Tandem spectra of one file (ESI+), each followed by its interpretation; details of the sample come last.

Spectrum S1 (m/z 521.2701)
81.070 <40.33> C6H9+
89.060 <27.71> C4H9O2+
93.070 <27.44> C7H9+
95.086 <47.66> C7H11+
105.070 <25.00> C8H9+
107.085 <31.01> C8H11+
109.101 <26.27> C8H13+
119.085 <35.60> C9H11+
121.101 <42.65> C9H13+
133.101 <41.28>
135.117 <22.29> C10H15+
147.117 <57.62> C11H15+
161.132 <28.42> C12H17+
175.148 <21.90> C13H19+
203.180 <100.00> C15H23+
204.183 <29.08>
263.200 <32.20> C17H27O2+
341.208 <24.50> C20H30NaO3+
401.230 <36.30> C22H34NaO5+
441.298 <56.01>
461.251 <46.39> C24H38NaO7+ (C2H4O2 lost)
521.272 <86.18> precursor
Assignment: Tentative composition C26H42NaO9+. Confidence 0.63. Eluted at 6.0 min.

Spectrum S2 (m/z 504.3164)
81.070 <71.04> C6H9+
89.060 <70.61> C4H9O2+
93.070 <64.60> C7H9+
95.086 <96.73> C7H11+
107.086 <68.80> C8H11+
109.101 <51.81> C8H13+
119.086 <65.09> C9H11+
121.101 <57.28> C9H13+
131.085 <54.54> C10H11+
133.101 <80.96>
135.117 <55.03> C10H15+
145.101 <62.70> C11H13+
147.117 <74.37> C11H15+
159.117 <51.61> C12H15+
175.148 <63.09> C13H19+
187.148 <80.03> C14H19+
189.164 <48.85> C14H21+
229.195 <77.05> C17H25+
247.169 <54.20> C16H23O2+
247.206 <56.98> C17H27O+
307.226 <63.62> C19H31O3+
337.237 <100.00> C20H33O4+
Assignment: Tentative composition C25H46NO9+. Confidence 0.57. Eluted at 6.0 min.

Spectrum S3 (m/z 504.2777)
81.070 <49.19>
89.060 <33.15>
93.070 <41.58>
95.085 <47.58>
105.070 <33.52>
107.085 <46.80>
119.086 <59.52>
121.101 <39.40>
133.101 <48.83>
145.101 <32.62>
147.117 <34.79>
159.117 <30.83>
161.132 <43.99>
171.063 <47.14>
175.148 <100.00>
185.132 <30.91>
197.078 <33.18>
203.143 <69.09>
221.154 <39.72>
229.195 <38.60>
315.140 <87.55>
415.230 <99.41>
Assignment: By mass alone: 161.132 C12H17+, 159.117 C12H15+, 147.117 C11H15+, 145.101 C11H13+, 121.101 C9H13+, 119.086 C9H11+, 107.085 C8H11+, 105.070 C8H9+, 95.085 C7H11+, 93.070 C7H9+, 89.060 C4H9O2+, 81.070 C6H9+. Commonly read as 89.060 (polyethylene glycol unit), though other structures fit. Eluted at 6.1 min.

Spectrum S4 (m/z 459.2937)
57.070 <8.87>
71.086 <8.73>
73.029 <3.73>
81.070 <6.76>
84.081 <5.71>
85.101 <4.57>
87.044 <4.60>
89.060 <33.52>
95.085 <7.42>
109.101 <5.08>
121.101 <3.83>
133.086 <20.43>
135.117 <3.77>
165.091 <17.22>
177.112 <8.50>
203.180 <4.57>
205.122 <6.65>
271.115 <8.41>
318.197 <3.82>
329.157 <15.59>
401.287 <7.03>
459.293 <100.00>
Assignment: By mass alone: 135.117 C10H15+, 121.101 C9H13+, 109.101 C8H13+, 95.085 C7H11+, 89.060 C4H9O2+, 87.044 C4H7O2+, 85.101 C6H13+, 84.081 C5H10N+, 81.070 C6H9+, 73.029 C3H5O2+, 71.086 C5H11+, 57.070 C4H9+. Commonly read as 89.060 (polyethylene glycol unit), 84.081 (lysine or pipecolate immonium), though other structures fit. Eluted at 6.2 min.

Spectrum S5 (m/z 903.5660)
67.055 <17.94> C5H7+
71.086 <20.63> C5H11+
79.054 <22.29> C6H7+
81.034 <19.08> C5H5O+
81.070 <32.89> C6H9+
87.044 <39.79> C4H7O2+
89.060 <100.00> C4H9O2+
91.054 <25.34> C7H7+
93.070 <26.49> C7H9+
105.070 <21.73> C8H9+
111.042 <31.30> C4H8NaO2+
119.086 <18.44> C9H11+
131.086 <23.39> C10H11+
133.086 <43.48>
145.101 <16.39> C11H13+
155.068 <27.66> C6H12NaO3+
177.113 <15.11> C8H17O4+
199.094 <28.59> C8H16NaO4+
243.120 <18.40> C10H20NaO5+
271.151 <20.61> C12H24NaO5+
287.147 <23.90> C12H24NaO6+
903.566 <90.04> precursor
Assignment: Tentatively CCCCCCCCCc1ccc(OCCOCCOCCOCCOCCOCCOCCOCCOCCOCCOCCOCCOCCOCCOCCO)cc1 or a related isomer (C45H84O16, [M+Na]+). Another ion of the same compound would help confirm this. Confidence 0.51. Eluted at 6.7 min.

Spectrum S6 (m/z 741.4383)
57.070 <9.72> C4H9+
67.055 <6.70> C5H7+
71.086 <12.60> C5H11+
73.029 <8.62> C3H5O2+
79.054 <7.63> C6H7+
81.070 <9.00> C6H9+
85.101 <10.22> C6H13+
87.044 <31.08> C4H7O2+
89.060 <72.07> C4H9O2+
91.054 <8.10> C7H7+
93.070 <8.48> C7H9+
95.086 <9.28> C7H11+
107.086 <7.51> C8H11+
119.086 <7.24> C9H11+
121.065 <9.01> C8H9O+
131.085 <8.06> C10H11+
133.086 <36.52>
133.101 <7.41>
177.113 <10.45> C8H17O4+
447.348 <6.74> C28H47O4+
683.434 <10.08>
741.441 <100.00> precursor
Assignment: Ion C37H66NaO13+, likely [M+Na]+ of C37H66O13; structure open. This scan alone may not settle the call. Confidence 0.86. Eluted at 6.8 min.
Structure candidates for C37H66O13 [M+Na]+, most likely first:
CCCCCCCCCc1ccc(OCCOCCOCCOCCOCCOCCOCCOCCOCCOCCOCC(=O)O)cc1 (0.36)
CCC(C)CCC(CC)c1ccc(OCCOCCOCCOCCOCCOCCOCCOCCOCCOCCOCC(=O)O)cc1 (0.04)
not listed (0.60)

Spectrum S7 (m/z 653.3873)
57.070 <4.94> C4H9+
67.055 <4.10> C5H7+
71.086 <8.52> C5H11+
73.029 <6.17> C3H5O2+
73.065 <2.99> C4H9O+
81.070 <5.84> C6H9+
85.101 <5.28> C6H13+
87.044 <14.94> C4H7O2+
89.060 <37.89> C4H9O2+
93.070 <5.34> C7H9+
95.086 <6.45> C7H11+
105.070 <3.11> C8H9+
109.101 <3.06> C8H13+
119.086 <3.01> C9H11+
121.065 <5.06> C8H9O+
121.101 <4.41> C9H13+
131.070 <3.34> C6H11O3+
133.086 <17.68>
177.113 <5.41> C8H17O4+
227.200 <2.90> C14H27O2+
595.384 <8.39>
653.388 <100.00> precursor
Assignment: Ion C33H58NaO11+, likely [M+Na]+ of C33H58O11; structure open. This scan alone may not settle the call. Confidence 0.87. Eluted at 6.8 min.

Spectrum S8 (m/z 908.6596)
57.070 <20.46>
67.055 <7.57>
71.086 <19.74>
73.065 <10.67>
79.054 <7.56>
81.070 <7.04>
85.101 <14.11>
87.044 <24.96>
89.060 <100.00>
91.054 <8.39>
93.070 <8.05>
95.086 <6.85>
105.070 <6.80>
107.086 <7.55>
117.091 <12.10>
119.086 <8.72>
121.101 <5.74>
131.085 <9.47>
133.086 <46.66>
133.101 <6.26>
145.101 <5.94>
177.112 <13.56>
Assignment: By mass alone: 145.101 C11H13+, 131.085 C10H11+, 121.101 C9H13+, 119.086 C9H11+, 107.086 C8H11+, 105.070 C8H9+, 95.086 C7H11+, 93.070 C7H9+, 91.054 C7H7+, 89.060 C4H9O2+, 87.044 C4H7O2+, 85.101 C6H13+, 81.070 C6H9+, 79.054 C6H7+, 73.065 C4H9O+, 71.086 C5H11+, 67.055 C5H7+, 57.070 C4H9+. Commonly read as 89.060 (polyethylene glycol unit), though other structures fit. Eluted at 6.9 min.

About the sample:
Organism: Homo sapiens
Acquired on: Q Exactive
Study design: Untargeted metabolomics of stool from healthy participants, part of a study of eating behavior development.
This injection: clinical group: healthy; extract: ethanol-water (9:1); method: C18 RP-UHPLC, Q Exactive, positive mode; material: stool
Dataset: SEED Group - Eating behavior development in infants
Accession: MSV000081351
